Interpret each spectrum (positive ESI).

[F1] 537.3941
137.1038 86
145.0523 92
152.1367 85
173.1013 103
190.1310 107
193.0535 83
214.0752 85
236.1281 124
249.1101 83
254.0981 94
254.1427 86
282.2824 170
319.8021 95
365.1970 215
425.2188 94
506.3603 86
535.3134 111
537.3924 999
Tentative composition C35H53O4+. A better scan would help confirm this. Observed at 562 s.

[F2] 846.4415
119.0914 308
119.1117 59
120.0944 122
127.0475 77
135.0859 108
136.0916 74
147.0701 74
281.1432 125
295.7546 67
299.2655 62
409.1600 59 C31H21O+
415.2101 574 C24H31O6+
416.2106 152
432.2377 117 C24H34NO6+
437.1935 999 C26H29O6+
438.1906 151 C25H28NO6+
581.1048 64
631.0235 75
Tentative composition C48H64NO12+. This ion alone may not settle the call. Observed at 373 s.

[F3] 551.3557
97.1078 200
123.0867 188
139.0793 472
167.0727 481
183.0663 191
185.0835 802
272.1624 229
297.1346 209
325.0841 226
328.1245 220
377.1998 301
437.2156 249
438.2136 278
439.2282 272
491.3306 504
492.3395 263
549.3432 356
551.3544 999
Ion formula C29H52NaO8+; adduct and structure open. A better scan would help confirm this. Observed at 575 s.

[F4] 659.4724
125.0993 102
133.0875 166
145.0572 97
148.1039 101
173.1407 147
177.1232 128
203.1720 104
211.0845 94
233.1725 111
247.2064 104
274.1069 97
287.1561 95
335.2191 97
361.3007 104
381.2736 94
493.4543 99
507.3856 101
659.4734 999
Tentative composition C34H68NaO10+. This ion alone may not settle the call. Observed at 580 s.

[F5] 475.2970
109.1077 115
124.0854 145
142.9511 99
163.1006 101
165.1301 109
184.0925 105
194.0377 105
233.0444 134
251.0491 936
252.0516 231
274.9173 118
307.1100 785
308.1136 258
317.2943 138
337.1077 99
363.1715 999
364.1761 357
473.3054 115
Ion formula C28H44O4P+; adduct and structure open. Observed at 521 s.

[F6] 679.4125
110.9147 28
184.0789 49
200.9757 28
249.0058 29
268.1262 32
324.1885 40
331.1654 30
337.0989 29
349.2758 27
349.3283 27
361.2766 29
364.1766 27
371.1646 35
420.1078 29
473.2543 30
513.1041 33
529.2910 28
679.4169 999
Tentative composition C39H60NaO8+. This ion alone may not settle the call. Observed at 517 s.

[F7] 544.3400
46.9552 135
57.0490 100
104.1119 268
105.1169 104
132.9556 131 C2NO4P+•
137.0946 115
157.0823 109
160.0181 118
166.0674 124
176.0824 107
184.0745 999 C5H15NO4P+
185.0810 118 C9H13O4+
280.9715 94
334.2048 111
342.1554 115
425.2053 113
452.0798 94
544.3361 253 C28H51NO7P+ precursor
Ion C28H51NO7P+, likely [M+H]+ of C28H50NO7P; structure open. Class: Glycerophospholipids. Observed at 399 s.

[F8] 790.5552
74.0922 80
80.9559 90
175.0974 82 C8H15O4+
184.0754 999 C12H10NO+
185.0822 122
221.1770 169 C14H23NO+•
272.1818 99
318.3147 81 C22H40N+
342.8618 69
383.2401 78
389.2759 85
435.2657 72
510.7089 91
605.5616 184 C36H78O4P+ (C6H3NO6 lost)
606.5492 136
757.4152 70
788.6008 104
790.5621 129 C42H81NO10P+ precursor
Tentatively the lipid PC 34:2;O2 (C42H80NO10P, [M+H]+). Observed at 544 s.

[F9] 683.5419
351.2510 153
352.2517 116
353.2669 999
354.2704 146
Ion formula C38H76NaO8+; adduct and structure open. A better scan would help confirm this. Observed at 511 s.

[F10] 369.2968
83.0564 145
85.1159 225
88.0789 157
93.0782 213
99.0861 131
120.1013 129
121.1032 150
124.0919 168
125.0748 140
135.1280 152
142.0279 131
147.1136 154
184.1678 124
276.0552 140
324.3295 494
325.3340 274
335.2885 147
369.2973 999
Unknown. Observed at 524 s.

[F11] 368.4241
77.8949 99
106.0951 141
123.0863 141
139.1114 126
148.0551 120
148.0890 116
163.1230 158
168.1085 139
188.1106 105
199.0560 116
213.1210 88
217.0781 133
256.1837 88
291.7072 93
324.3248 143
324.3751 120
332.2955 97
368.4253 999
Tentative composition C25H54N+. Much of the strong signal is not assigned to this ion. Observed at 593 s.

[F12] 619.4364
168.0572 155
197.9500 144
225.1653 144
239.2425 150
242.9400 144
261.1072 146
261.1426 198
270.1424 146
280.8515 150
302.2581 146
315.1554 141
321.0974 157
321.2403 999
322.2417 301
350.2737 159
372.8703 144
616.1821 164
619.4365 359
Tentative composition C31H64NaO10+. This ion alone may not settle the call. Observed at 467 s.

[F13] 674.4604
163.1164 78
267.1230 999 C14H19O5+
268.1267 83
319.2558 58
323.1848 883 C18H27O5+
324.1907 109
415.1783 233
416.1861 80
417.1799 86
433.1863 268 C23H29O8+
434.1882 98
471.2359 226
489.2449 121
490.2497 88
527.2988 260
528.3016 103
545.3067 145
546.3190 75
[M+NH4]+ of C39H60O8, probably CC(C)(C)c1cc(CCC(=O)OCC(CO)(CO)COC(=O)CCc2cc(C(C)(C)C)c(O)c(C(C)(C)C)c2)cc(C(C)(C)C)c1O. A better scan would help confirm this. Observed at 518 s.
Ranked candidates for C39H60O8 [M+NH4]+: 0.71 CC(C)(C)c1cc(CCC(=O)OCC(CO)(CO)COC(=O)CCc2cc(C(C)(C)C)c(O)c(C(C)(C)C)c2)cc(C(C)(C)C)c1O; 0.29 other

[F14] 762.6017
125.0061 62
125.0972 62
165.9255 76
184.0759 999 C12H10NO+
185.0783 181
197.1374 64
295.1848 67
327.9769 71
365.2222 62 C21H34O3P+
419.3514 70 C27H47O3+
444.1904 66
455.2600 64
466.9383 62
537.3927 246 C28H58O7P+
538.3972 108
577.5156 92 C37H69O4+ (C5H16NO4P lost)
695.3375 64
760.6196 65
Likely the lipid PC 34:0 (C42H84NO8P, [M+H]+). Observed at 576 s.

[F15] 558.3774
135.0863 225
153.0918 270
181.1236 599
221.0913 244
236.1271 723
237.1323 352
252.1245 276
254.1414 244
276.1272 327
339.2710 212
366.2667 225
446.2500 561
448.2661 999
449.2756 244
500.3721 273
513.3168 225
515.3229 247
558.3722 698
No confident match or formula. Observed at 587 s.

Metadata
Species: Mus musculus
Acquired on: maXis
Preparation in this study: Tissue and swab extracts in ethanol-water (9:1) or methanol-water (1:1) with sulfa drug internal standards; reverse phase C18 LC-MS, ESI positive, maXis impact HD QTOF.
Health: healthy
Method: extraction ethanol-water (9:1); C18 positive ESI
Extract: ethanol-water (9:1)
Genotype: specific pathogen free
Sex: female
Study: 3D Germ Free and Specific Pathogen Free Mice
